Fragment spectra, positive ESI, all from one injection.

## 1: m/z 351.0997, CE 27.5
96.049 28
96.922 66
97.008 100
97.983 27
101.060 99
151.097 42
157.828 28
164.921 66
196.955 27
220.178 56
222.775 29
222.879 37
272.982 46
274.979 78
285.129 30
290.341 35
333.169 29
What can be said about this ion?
The ion is C19H20KO4+. This ion alone may not settle the call. The spectrum may be mixed. Observed at 1.0 min.

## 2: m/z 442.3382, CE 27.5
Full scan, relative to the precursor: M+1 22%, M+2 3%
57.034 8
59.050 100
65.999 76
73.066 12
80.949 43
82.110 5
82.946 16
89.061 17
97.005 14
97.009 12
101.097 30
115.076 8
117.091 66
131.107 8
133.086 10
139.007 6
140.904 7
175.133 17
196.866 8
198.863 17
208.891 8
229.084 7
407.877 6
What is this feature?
Tentatively PPG (7), CC(O)COC(C)COC(C)COC(C)COC(C)COC(C)COC(C)CO (C21H44O8, [M+NH4]+). Class: Organooxygen compounds. Observed at 1.0 min.
Chance of each structure for C21H44O8 [M+NH4]+: PPG (7), CC(O)COC(C)COC(C)COC(C)COC(C)COC(C)COC(C)CO 0.58 | OCCCOCCCOCCCOCCCOCCCOCCCOCCCO 0.18 | not listed 0.24
Annotated peaks: 57.034 C3H5O+ | 59.050 C3H7O+ | 73.066 C4H9O+ | 89.061 C4H9O2+ | 101.097 C6H13O+ | 115.076 C6H11O2+ | 117.091 C6H13O2+ | 131.107 C7H15O2+ | 133.086 C6H13O3+ | 175.133 C9H19O3+

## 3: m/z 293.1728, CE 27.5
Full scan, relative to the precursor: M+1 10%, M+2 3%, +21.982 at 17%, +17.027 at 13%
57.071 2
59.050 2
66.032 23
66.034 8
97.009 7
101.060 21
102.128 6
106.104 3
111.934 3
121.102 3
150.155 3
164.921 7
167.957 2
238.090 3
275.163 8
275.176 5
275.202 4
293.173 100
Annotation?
Tentative composition C15H26NaO4+. This spectrum alone may not be enough to confirm it. Observed at 1.0 min.

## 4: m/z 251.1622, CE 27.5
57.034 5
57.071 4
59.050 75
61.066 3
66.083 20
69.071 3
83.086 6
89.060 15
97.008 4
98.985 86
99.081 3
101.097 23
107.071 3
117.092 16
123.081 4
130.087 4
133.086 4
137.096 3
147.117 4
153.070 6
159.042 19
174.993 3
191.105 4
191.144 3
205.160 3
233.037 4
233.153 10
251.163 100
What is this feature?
Small ions: 130.087 C6H12NO2+, 117.092 C6H13O2+, 101.097 C6H13O+, 89.060 C4H9O2+, 83.086 C6H11+. Possible markers: 89.060 (polyethylene glycol unit). The spectrum may be mixed. Observed at 1.0 min.

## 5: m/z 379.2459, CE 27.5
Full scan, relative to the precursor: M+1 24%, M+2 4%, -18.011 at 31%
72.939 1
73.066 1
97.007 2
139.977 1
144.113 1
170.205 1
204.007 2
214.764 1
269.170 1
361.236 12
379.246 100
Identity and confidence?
Precursor loses H2O to 361.236. Formula candidates: C20H36NaO5+ (29% of fragment height). Observed at 1.0 min.

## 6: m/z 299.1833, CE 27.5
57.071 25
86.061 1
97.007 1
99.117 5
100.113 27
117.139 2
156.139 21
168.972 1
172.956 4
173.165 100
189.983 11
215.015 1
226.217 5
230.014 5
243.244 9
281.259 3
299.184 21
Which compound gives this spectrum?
Small ions: 173.165 C9H21N2O+, 156.139 C9H18NO+, 100.113 C6H14N+. Formula candidates: C12H23N6O3+ (52% of fragment height). The spectrum may be mixed. Observed at 1.0 min.

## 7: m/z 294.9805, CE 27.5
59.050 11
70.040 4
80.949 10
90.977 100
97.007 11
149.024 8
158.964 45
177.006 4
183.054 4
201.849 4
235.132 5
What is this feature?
Reads as inorganic or metal-containing ion. The spectrum may be mixed. Observed at 1.0 min.

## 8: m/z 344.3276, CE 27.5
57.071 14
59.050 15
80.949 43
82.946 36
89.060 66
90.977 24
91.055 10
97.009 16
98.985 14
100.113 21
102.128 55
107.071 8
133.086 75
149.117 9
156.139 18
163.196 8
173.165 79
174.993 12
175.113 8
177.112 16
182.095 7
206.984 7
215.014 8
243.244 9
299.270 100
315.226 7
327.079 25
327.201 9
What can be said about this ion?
Precursor loses C2H7N to 299.270. Small ions: 173.165 C9H21N2O+, 156.139 C9H18NO+, 133.086 C6H13O3+, 107.071 C4H11O3+, 102.128 C6H16N+, 100.113 C6H14N+, 91.055 C7H7+, 89.060 C4H9O2+. Possible markers: 133.086 (polyethylene glycol unit), 89.060 (polyethylene glycol unit). The spectrum may be mixed. Observed at 1.0 min.

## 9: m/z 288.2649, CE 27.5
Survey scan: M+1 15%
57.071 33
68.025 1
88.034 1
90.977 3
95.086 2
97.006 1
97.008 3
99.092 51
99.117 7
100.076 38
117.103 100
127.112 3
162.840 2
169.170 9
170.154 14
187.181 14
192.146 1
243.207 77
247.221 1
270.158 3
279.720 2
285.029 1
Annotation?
Precursor loses C2H7N to 243.207. Formula candidates: C15H34N3O2+ (72% of fragment height). The first would be C15H33N3O2 as [M+H]+. Assuming C15H34N3O2+: peaks explained: 243.207 C13H27N2O2+, 187.181 C10H23N2O+, 170.154 C10H20NO+, 169.170 C10H21N2+, 117.103 C5H13N2O+, 100.076 C5H10NO+, 99.117 C7H15+, 99.092 C5H11N2+, 57.071 C4H9+. Observed at 1.0 min.

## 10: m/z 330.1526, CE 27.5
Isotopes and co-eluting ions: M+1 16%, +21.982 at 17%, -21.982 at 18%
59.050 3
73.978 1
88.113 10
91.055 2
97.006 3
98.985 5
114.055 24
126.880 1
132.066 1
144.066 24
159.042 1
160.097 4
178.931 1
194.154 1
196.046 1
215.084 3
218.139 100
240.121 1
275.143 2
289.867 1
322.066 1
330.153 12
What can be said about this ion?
Likely formula C13H25NO7 ([M+Na]+, ion C13H25NNaO7+). This ion alone may not settle the call. Observed at 1.0 min.
Annotated peaks: 88.113 C5H14N+ | 114.055 C5H8NO2+ | 144.066 C6H10NO3+ loss of C7H15NaO4 | 160.097 C7H14NO3+ loss of C6H11NaO4 | 218.139 C10H20NO4+ loss of C3H5NaO3 | 330.153 C13H25NNaO7+ (precursor)

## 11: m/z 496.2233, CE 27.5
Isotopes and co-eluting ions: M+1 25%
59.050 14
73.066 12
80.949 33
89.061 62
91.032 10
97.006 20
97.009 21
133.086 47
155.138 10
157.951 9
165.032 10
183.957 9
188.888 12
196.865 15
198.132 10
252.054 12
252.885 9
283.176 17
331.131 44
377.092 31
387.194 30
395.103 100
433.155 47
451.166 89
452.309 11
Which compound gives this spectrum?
Precursor loses C2H7N to 451.166. Small ions: 133.086 C6H13O3+. Possible markers: 133.086 (polyethylene glycol unit). Observed at 1.0 min.

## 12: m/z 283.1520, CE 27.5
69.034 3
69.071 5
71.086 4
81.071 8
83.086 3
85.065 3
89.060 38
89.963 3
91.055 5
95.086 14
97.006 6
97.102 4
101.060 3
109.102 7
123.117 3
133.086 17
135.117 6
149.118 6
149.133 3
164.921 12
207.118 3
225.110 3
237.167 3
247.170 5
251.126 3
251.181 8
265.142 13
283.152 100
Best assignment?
Tentative composition C13H24NaO5+. The spectrum may be mixed. Observed at 0.9 min.
Annotated peaks: 69.034 C4H5O+ | 69.071 C5H9+ | 71.086 C5H11+ | 81.071 C6H9+ | 83.086 C6H11+ | 85.065 C5H9O+ loss of C8H15NaO4 | 89.060 C4H9O2+ loss of C9H15NaO3 | 91.055 C7H7+ loss of C6H17NaO5 | 95.086 C7H11+ loss of C6H13NaO5 | 97.102 C7H13+ loss of C6H11NaO5 | 101.060 C5H9O2+ loss of C8H15NaO3 | 109.102 C8H13+ loss of C5H11NaO5 | 123.117 C9H15+ loss of C4H9NaO5 | 133.086 C6H13O3+ loss of C7H11NaO2 | 135.117 C10H15+ loss of C3H9NaO5 | 149.118 C7H17O3+ loss of C6H7NaO2 | 149.133 C11H17+ loss of C2H7NaO5 | 225.110 C10H18NaO4+ loss of C3H6O | 251.126 C12H20NaO4+ loss of CH4O | 265.142 C13H22NaO4+ loss of H2O | 283.152 C13H24NaO5+ (precursor)

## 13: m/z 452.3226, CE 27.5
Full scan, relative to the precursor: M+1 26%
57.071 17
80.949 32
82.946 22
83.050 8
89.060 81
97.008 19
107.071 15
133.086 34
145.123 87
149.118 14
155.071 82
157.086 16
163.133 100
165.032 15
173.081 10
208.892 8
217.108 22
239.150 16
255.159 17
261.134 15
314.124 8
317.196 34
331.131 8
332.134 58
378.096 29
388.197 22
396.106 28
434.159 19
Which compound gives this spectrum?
Likely Bis[2-(2-butoxyethoxy)ethyl] hexandioate, CCCCOCCOCCOC(=O)CCCCC(=O)OCCOCCOCCCC or a close isomer (C22H42O8, [M+NH4]+). Observed at 1.0 min.
Chance of each structure for C22H42O8 [M+NH4]+: Bis[2-(2-butoxyethoxy)ethyl] hexandioate, CCCCOCCOCCOC(=O)CCCCC(=O)OCCOCCOCCCC 0.36 | not listed 0.64
Annotated peaks: 57.071 C4H9+ | 83.050 C5H7O+ | 89.060 C4H9O2+ | 107.071 C4H11O3+ | 133.086 C6H13O3+ | 145.123 C8H17O2+ | 149.118 C7H17O3+ | 155.071 C8H11O3+ | 157.086 C8H13O3+ | 163.133 C8H19O3+ | 173.081 C8H13O4+ | 217.108 C10H17O5+ | 239.150 C10H23O6+

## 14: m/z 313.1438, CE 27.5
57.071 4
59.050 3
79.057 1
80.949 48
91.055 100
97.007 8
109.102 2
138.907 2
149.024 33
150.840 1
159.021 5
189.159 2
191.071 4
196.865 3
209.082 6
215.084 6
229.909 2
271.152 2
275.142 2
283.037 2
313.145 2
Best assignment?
Likely Benzyl butyl phthalate, CCCCOC(=O)c1ccccc1C(=O)OCc1ccccc1 or a close isomer (C19H20O4, [M+H]+). The spectrum may be mixed. Observed at 1.0 min.
Chance of each structure for C19H20O4 [M+H]+: Benzyl butyl phthalate, CCCCOC(=O)c1ccccc1C(=O)OCc1ccccc1 0.80 | not listed 0.20
Annotated peaks: 91.055 C7H7+ | 149.024 C8H5O3+ loss of C11H16O | 209.082 C11H13O4+ loss of C8H8 | 313.145 C19H21O4+ (precursor)

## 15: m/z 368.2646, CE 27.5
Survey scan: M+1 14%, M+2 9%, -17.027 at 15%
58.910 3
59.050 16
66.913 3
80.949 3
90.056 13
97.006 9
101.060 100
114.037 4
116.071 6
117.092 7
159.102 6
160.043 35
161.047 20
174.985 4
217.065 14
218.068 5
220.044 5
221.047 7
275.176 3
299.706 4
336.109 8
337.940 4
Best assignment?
Tentative composition C17H38NO7+. This spectrum alone may not be enough to confirm it. Observed at 1.0 min.
Annotated peaks: 59.050 C3H7O+ | 101.060 C5H9O2+ | 117.092 C6H13O2+ | 159.102 C8H15O3+

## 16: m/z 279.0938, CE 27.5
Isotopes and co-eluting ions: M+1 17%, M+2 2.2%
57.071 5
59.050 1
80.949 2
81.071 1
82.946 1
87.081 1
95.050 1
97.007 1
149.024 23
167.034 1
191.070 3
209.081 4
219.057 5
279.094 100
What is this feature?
Tentative composition C18H16OP+. Observed at 1.0 min.

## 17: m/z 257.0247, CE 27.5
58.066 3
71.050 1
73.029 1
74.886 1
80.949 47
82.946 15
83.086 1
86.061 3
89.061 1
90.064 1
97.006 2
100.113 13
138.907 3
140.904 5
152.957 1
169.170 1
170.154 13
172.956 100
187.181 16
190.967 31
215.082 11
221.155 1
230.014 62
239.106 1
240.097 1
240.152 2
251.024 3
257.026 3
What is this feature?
Precursor loses HCN to 230.014. The spectrum may be mixed. Observed at 1.0 min.

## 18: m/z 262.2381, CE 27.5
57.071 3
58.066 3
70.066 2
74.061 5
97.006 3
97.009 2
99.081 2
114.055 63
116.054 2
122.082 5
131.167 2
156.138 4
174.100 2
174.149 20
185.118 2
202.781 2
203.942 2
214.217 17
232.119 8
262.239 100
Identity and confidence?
Tentative composition C14H32NO3+. The spectrum may be mixed. Observed at 1.0 min.

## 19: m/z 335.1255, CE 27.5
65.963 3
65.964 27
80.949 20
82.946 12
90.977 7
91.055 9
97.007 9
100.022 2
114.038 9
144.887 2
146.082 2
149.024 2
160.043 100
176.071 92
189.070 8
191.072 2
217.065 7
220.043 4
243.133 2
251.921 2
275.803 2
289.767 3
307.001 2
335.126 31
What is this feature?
The ion is C19H20NaO4+. This ion alone may not settle the call. Much of the strong signal is not assigned to this ion. The spectrum may be mixed. Observed at 1.0 min.

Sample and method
Organism: Homo sapiens
Mass spectrometer: Thermo Q Exactive Orbitrap
Time: day 19
Material: Adipocyte spheroids
Treatment: adipogenic differentiation cocktail
Extract: ACN phase
Method: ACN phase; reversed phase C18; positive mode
Strain: TERT-hWA
Study: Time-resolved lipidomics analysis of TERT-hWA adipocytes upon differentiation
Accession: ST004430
